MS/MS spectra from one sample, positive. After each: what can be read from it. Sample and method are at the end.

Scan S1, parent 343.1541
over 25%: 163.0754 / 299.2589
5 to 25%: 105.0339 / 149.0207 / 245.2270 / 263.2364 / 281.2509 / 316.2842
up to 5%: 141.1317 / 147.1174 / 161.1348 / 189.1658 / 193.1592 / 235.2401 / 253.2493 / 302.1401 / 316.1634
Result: Tentative composition C20H23O5+. Some main peaks are unassigned, so the spectrum may be mixed. Observed at 1.0 min.

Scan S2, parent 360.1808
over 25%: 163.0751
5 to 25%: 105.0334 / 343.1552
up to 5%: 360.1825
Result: [M+NH4]+ of C20H22O5; a weak lead is Di(propylene glycol) dibenzoate, CC(COCC(C)OC(=O)c1ccccc1)OC(=O)c1ccccc1 or something close to it. Confidence 0.64. Observed at 0.9 min.
Annotated peaks: 105.0334 C7H5O+; 163.0751 C10H11O2+; 343.1552 C20H23O5+ (loss of NH3); 360.1825 C20H26NO5+ (precursor)
Ranked candidates for C20H22O5 [M+NH4]+: 29% Di(propylene glycol) dibenzoate, CC(COCC(C)OC(=O)c1ccccc1)OC(=O)c1ccccc1; 10% 2-(2-benzoyloxypropoxy)propyl benzoate, CC(COC(=O)c1ccccc1)OCC(C)OC(=O)c1ccccc1; 8% 2-(1-benzoyloxypropan-2-yloxy)propyl benzoate, CC(COC(=O)c1ccccc1)OC(C)COC(=O)c1ccccc1; 7% 3-(3-benzoyloxypropoxy)propyl benzoate, O=C(OCCCOCCCOC(=O)c1ccccc1)c1ccccc1; 46% none of these

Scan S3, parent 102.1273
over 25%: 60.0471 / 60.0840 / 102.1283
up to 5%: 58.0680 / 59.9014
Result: Tentative composition C6H16N+. Some main peaks are unassigned, so the spectrum may be mixed. Observed at 1.0 min.

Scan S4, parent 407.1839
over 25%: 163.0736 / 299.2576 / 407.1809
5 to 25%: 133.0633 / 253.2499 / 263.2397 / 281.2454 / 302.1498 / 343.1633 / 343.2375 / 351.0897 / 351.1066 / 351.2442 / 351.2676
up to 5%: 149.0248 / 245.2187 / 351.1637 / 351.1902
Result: Tentative composition C23H28NaO5+. Another ion of the same compound would help confirm this. Some main peaks are unassigned, so the spectrum may be mixed. Observed at 1.0 min.

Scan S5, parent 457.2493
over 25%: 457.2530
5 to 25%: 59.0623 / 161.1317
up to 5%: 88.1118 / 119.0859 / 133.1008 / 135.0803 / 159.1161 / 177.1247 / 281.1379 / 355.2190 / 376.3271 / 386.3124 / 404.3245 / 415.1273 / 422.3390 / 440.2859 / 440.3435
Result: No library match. Formula: undetermined. Fragments with one fitting formula: 161.1317 C12H17+, 133.1008 C10H13+, 119.0859 C9H11+, 88.1118 C5H14N+. Observed at 0.9 min.

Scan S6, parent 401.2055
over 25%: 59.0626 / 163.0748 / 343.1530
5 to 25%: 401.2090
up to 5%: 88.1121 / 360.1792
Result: Tentative composition C22H29N2O5+. Another ion of the same compound would help confirm this. Confidence 0.60. Observed at 0.9 min.
Annotated peaks: 163.0748 C10H11O2+; 343.1530 C20H23O5+ (loss of C2H6N2); 401.2090 C22H29N2O5+ (precursor)

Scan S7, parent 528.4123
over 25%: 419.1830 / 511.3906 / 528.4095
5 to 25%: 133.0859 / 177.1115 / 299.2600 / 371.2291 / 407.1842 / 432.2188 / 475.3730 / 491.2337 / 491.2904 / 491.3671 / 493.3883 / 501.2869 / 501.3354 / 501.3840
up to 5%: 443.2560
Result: Tentative composition C26H58NO9+. Observed at 1.0 min.

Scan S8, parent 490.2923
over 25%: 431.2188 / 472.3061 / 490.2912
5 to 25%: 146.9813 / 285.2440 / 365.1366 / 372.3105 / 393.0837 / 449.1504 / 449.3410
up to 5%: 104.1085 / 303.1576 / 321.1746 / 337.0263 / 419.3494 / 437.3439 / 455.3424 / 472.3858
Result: Probably LPC 14:0, C22H46NO7P, as [M+Na]+. Observed at 1.0 min.

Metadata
Method: QTOF positive mode
Run type: pooled QC
Project: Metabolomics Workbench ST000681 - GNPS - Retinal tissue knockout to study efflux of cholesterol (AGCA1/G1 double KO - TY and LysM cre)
